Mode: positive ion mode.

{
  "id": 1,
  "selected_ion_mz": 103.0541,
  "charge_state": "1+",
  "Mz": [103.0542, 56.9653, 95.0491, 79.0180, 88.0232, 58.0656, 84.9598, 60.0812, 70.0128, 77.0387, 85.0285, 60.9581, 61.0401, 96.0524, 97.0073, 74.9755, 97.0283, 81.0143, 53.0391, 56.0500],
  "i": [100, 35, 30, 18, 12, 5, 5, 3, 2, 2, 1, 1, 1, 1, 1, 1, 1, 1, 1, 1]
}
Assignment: Best ion formula, uncertain: C8H7+. May be an in-source fragment. Retention time: 0.5 min.

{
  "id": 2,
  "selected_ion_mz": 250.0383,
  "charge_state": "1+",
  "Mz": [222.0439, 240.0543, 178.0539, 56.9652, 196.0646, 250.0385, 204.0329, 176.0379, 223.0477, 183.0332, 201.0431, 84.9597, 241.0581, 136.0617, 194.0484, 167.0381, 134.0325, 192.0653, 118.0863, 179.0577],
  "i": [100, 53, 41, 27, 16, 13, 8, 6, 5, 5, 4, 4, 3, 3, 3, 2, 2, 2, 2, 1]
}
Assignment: Probably not a sample metabolite as such: calcium adduct ion, CaC10H12NO4+. Estimated probability 0.94. Retention time: 0.5 min.

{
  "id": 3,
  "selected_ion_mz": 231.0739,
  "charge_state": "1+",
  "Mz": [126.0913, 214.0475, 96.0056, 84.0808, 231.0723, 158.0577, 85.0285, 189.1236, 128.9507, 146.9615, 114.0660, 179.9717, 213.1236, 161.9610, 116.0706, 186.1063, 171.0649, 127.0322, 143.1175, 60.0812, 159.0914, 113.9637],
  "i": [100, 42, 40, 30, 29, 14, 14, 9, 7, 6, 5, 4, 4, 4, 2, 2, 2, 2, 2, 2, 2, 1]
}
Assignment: [M+Na]+ of C10H12N2O3, probably Kynurenine, Nc1ccccc1C(=O)CC(N)C(=O)O. Estimated probability 0.84. Retention time: 0.5 min.
Ranked candidates for C10H12N2O3 [M+Na]+: Kynurenine, Nc1ccccc1C(=O)CC(N)C(=O)O (84%); not listed (16%)
Assigned peaks: 84.0808 C5H10N+; 85.0285 C4H5O2+; 96.0056 C2H3NNaO2+; 126.0913 C7H12NO+; 158.0577 C8H9NNaO+ (C2H3NO2 lost); 214.0475 C10H9NNaO3+ (NH3 lost); 231.0723 C10H12N2NaO3+ (precursor)

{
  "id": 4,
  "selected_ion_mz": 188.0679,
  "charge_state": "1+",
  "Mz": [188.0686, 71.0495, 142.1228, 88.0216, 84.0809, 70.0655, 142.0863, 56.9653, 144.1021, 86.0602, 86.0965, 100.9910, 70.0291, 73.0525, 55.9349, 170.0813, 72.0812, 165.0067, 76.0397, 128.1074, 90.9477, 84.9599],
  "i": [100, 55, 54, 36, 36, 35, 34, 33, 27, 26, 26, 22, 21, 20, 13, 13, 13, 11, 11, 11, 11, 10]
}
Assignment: Composition C9H11NNaO2+; not identified further. This ion alone may not settle the call. Retention time: 0.5 min.

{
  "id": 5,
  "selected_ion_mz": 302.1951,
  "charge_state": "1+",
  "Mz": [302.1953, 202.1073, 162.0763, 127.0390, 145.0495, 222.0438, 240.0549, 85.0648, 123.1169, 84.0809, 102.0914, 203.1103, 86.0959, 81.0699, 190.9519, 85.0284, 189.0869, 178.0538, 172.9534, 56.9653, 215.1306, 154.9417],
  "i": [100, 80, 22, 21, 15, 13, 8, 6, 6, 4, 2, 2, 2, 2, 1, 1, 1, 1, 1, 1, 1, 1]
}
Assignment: [M+H]+ of C15H27NO5; best candidate, uncertain: CC1(C)CC(O)CC(C)(C)N1CCOC(=O)CCC(=O)O. This scan alone may not settle the call. Estimated probability 0.57. Retention time: 0.5 min.
Ranked candidates for C15H27NO5 [M+H]+: CC1(C)CC(O)CC(C)(C)N1CCOC(=O)CCC(=O)O (57%); not listed (43%)
Assigned peaks: 84.0809 C5H10N+; 85.0648 C5H9O+; 123.1169 C9H15+; 127.0390 C6H7O3+; 145.0495 C6H9O4+; 162.0763 C6H12NO4+; 202.1073 C9H16NO4+; 302.1953 C15H28NO5+ (precursor)

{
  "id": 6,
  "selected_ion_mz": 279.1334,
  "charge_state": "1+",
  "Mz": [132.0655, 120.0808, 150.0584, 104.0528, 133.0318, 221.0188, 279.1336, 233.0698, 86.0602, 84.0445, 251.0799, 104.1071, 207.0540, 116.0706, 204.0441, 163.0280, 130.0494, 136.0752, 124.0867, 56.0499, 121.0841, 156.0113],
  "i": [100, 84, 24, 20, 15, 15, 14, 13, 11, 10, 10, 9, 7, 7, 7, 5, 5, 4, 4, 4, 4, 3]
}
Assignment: Likely NC(Cc1ccccc1)C(=O)N1CC(O)CC1C(=O)O or a close isomer (C14H18N2O4, [M+H]+). Estimated probability 0.76. Retention time: 0.5 min.
Ranked candidates for C14H18N2O4 [M+H]+: NC(Cc1ccccc1)C(=O)N1CC(O)CC1C(=O)O (76%); not listed (24%)
Assigned peaks: 56.0499 C3H6N+; 84.0445 C4H6NO+; 86.0602 C4H8NO+; 104.1071 C5H14NO+; 116.0706 C5H10NO2+; 120.0808 C8H10N+; 130.0494 C5H8NO3+; 132.0655 C5H10NO3+; 136.0752 C8H10NO+; 279.1336 C14H19N2O4+ (precursor)

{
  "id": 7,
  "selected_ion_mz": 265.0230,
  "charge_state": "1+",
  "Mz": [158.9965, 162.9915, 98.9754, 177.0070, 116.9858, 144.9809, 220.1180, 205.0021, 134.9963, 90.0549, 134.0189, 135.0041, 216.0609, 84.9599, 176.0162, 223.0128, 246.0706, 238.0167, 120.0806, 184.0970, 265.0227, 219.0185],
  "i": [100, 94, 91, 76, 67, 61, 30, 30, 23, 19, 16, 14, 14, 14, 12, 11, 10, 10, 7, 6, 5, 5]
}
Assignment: Probably not a sample metabolite as such: calcium adduct ion, CaC7H13O8+. This scan alone may not settle the call. Estimated probability 0.90. Retention time: 0.5 min.

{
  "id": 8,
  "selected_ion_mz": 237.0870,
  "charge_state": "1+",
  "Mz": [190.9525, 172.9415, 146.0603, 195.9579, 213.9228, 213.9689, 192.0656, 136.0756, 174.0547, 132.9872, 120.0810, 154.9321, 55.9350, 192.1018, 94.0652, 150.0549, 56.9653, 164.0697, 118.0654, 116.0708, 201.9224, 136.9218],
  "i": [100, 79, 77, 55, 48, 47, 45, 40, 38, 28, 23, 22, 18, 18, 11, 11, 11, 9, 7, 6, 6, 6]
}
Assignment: Best ion formula, uncertain: C11H13N2O4+. Much of the strong signal is not assigned to this ion. Retention time: 0.5 min.

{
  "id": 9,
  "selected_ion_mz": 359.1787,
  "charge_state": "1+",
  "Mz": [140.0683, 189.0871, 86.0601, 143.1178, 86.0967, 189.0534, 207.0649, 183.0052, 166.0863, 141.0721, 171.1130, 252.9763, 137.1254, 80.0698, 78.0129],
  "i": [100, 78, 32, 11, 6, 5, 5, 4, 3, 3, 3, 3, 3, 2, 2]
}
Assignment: Fragments with one fitting formula: 143.1178 C7H15N2O+, 86.0967 C5H12N+, 86.0601 C4H8NO+. No confident formula. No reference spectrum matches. Retention time: 0.6 min.

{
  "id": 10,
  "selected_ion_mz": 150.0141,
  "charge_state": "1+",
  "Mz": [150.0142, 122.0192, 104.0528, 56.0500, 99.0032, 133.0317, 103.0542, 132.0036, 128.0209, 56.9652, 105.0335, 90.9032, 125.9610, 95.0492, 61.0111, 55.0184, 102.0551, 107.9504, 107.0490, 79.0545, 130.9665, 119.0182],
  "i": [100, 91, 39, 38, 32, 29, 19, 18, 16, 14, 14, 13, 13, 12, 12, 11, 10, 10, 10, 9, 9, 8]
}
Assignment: Precursor loses H2O to 132.0036, CO to 122.0192. No confident formula. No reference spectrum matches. Retention time: 0.6 min.

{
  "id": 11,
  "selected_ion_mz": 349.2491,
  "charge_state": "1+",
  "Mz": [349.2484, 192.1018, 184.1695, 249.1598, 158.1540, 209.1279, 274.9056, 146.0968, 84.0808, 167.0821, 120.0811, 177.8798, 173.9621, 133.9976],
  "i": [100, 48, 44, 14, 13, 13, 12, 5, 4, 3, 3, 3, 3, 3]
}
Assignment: Likely formula C20H32N2O3 ([M+H]+, ion C20H33N2O3+). Estimated probability 0.87. Retention time: 0.6 min.
Ranked candidates for C20H32N2O3 [M+H]+: CC1(C)CC(O)CC(C)(C)N1CCNC(Cc1ccccc1)C(=O)O (in silico) (22%); not listed (78%)
Assigned peaks: 84.0808 C5H10N+; 120.0811 C8H10N+; 146.0968 C10H12N+; 158.1540 C9H20NO+; 167.0821 C8H11N2O2+; 184.1695 C11H22NO+; 192.1018 C11H14NO2+; 209.1279 C11H17N2O2+; 249.1598 C14H21N2O2+; 349.2484 C20H33N2O3+ (precursor)

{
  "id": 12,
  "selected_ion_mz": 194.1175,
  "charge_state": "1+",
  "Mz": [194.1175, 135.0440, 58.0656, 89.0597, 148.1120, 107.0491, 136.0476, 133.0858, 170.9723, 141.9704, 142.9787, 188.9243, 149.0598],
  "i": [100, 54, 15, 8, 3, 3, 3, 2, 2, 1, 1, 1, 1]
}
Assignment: [M]+ of C11H16NO2; best candidate, uncertain: (4-carboxyphenyl)methyl-trimethylazanium, C[N+](C)(C)Cc1ccc(C(=O)O)cc1. Estimated probability 0.56. Retention time: 0.6 min.
Ranked candidates for C11H16NO2 [M]+: (4-carboxyphenyl)methyl-trimethylazanium, C[N+](C)(C)Cc1ccc(C(=O)O)cc1 (56%); (3-carboxyphenyl)methyl-trimethylazanium, C[N+](C)(C)Cc1cccc(C(=O)O)c1 (6%); not listed (38%)
Assigned peaks: 58.0656 C3H8N+; 107.0491 C7H7O+ (C4H9NO lost); 135.0440 C8H7O2+ (C3H9N lost); 148.1120 C10H14N+ (CH2O2 lost); 194.1175 C11H16NO2+ (precursor)

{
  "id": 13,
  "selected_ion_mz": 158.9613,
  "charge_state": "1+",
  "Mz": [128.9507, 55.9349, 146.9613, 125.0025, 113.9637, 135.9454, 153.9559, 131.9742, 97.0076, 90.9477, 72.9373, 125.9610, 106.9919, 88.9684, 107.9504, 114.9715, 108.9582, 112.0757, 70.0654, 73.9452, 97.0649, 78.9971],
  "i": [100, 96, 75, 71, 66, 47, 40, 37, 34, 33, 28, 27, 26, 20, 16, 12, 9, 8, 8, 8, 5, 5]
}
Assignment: Likely inorganic or metal-containing ion. Estimated probability 0.80. Retention time: 0.6 min.

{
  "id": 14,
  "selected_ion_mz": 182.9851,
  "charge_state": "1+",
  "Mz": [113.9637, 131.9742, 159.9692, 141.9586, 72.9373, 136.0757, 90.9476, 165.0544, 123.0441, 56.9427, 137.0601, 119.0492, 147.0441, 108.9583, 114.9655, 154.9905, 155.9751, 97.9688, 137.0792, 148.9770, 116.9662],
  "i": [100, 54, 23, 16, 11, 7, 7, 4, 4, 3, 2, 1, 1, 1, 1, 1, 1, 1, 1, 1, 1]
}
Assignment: Likely inorganic or metal-containing ion. Estimated probability 0.80. Retention time: 0.6 min.

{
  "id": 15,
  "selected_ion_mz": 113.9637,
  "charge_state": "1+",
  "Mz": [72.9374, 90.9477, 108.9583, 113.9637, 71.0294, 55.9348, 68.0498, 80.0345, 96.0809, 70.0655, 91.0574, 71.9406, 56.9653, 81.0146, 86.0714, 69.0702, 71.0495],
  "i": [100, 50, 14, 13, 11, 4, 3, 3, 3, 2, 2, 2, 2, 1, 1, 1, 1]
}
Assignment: Probably not a sample metabolite as such: iron adduct ion, FeC2H4NO+. Estimated probability 0.97. Retention time: 0.6 min.

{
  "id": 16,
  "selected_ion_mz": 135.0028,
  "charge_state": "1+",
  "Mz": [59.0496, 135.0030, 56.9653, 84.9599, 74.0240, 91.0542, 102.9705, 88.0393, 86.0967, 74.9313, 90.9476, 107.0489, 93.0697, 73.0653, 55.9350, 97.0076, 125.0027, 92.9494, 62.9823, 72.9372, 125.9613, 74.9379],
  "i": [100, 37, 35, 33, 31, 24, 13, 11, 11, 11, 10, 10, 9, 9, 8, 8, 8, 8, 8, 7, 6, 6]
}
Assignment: No confident formula. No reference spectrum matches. Retention time: 0.6 min.

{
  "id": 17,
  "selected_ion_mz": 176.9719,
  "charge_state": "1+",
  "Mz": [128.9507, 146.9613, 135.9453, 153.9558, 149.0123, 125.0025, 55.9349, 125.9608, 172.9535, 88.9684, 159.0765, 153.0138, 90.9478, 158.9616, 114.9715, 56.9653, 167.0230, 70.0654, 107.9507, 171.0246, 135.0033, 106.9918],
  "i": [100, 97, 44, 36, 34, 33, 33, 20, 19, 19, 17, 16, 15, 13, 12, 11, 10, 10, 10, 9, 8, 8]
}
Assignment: Likely inorganic or metal-containing ion. Estimated probability 0.80. Retention time: 0.6 min.

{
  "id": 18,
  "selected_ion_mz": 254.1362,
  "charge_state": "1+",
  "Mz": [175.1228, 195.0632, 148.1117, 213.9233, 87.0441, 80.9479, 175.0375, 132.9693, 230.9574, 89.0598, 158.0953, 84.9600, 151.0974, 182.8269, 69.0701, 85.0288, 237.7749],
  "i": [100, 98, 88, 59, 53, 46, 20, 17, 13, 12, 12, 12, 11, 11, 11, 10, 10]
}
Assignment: Composition C11H21NNaO4+; not identified further. This scan alone may not settle the call. Retention time: 0.6 min.

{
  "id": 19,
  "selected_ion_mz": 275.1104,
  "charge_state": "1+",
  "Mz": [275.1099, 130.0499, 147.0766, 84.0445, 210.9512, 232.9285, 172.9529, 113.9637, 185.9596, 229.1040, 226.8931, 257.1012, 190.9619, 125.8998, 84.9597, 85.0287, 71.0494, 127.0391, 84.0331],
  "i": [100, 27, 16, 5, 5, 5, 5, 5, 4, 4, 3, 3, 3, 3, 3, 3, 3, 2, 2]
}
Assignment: Precursor loses H2O to 257.1012, CH2O2 to 229.1040. Fragments with one fitting formula: 147.0766 C5H11N2O3+, 130.0499 C5H8NO3+, 85.0287 C4H5O2+, 84.0445 C4H6NO+, 71.0494 C4H7O+. Commonly read as 84.0445 (glutamate or glutamine fragment), though other structures fit. No confident formula. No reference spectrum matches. Retention time: 0.6 min.

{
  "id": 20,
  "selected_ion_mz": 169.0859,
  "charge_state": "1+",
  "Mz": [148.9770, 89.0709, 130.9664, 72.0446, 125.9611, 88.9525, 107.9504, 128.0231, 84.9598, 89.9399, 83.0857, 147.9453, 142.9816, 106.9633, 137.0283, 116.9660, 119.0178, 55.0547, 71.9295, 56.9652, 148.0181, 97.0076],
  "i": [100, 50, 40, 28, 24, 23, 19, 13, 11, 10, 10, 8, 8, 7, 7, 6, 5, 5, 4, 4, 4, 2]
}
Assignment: Best ion formula, uncertain: C9H13O3+. This scan alone may not settle the call. Much of the strong signal is not assigned to this ion. Retention time: 0.6 min.

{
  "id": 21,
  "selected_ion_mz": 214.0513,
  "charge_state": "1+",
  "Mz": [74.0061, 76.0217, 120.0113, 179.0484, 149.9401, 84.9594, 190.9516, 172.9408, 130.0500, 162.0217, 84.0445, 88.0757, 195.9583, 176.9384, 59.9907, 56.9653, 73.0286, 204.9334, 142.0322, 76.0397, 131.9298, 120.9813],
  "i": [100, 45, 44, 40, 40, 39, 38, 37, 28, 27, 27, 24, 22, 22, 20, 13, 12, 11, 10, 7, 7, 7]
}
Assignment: Best ion formula, uncertain: C7H13NNaO3S+. This ion alone may not settle the call. Estimated probability 0.59. Retention time: 0.6 min.
Assigned peaks: 59.9907 CH2NS+; 73.0286 C3H5O2+; 74.0061 C2H4NS+; 76.0217 C2H6NS+; 76.0397 C2H6NO2+; 84.0445 C4H6NO+; 88.0757 C4H10NO+; 120.0113 C3H6NO2S+ (C4H7NaO lost); 130.0500 C5H8NO3+ (C2H5NaS lost); 142.0322 C6H8NOS+ (CH5NaO2 lost); 162.0217 C5H8NO3S+ (C2H5Na lost)

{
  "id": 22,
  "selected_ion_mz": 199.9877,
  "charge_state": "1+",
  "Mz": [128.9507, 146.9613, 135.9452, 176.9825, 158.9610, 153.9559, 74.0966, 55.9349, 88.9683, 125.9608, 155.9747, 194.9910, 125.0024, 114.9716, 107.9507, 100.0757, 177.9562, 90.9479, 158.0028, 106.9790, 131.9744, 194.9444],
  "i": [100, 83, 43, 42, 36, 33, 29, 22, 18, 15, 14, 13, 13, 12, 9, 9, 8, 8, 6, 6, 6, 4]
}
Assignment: Likely inorganic or metal-containing ion. Estimated probability 0.80. Retention time: 0.6 min.
